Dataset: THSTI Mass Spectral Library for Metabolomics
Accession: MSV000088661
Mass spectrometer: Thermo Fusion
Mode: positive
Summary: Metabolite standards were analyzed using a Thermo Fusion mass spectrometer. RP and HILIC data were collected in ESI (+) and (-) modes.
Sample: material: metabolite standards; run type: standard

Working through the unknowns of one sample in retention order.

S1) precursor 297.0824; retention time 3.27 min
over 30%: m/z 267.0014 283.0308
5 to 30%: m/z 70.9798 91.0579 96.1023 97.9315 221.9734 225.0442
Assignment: Likely iron adduct ion: FeC10H25O4S+.

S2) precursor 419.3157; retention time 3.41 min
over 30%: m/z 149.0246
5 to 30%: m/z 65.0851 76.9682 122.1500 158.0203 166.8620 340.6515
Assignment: Composition C26H43O4+; not identified further. A better scan would help confirm this. Some main peaks are unassigned, so the spectrum may be mixed.

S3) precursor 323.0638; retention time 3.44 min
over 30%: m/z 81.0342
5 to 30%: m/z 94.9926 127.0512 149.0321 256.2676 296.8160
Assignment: [M+H]+ of C10H15N2O8P; best candidate, uncertain: Thymidine 5'-monophosphate, Cc1cn(C2CC(O)C(COP(=O)(O)O)O2)c(=O)nc1O. Class: Pyrimidine nucleotides.
Ranked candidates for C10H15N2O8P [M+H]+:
  0.61 Thymidine 5'-monophosphate, Cc1cn(C2CC(O)C(COP(=O)(O)O)O2)c(=O)nc1O
  0.39 something else
Fragment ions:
  81.0342 C5H5O+
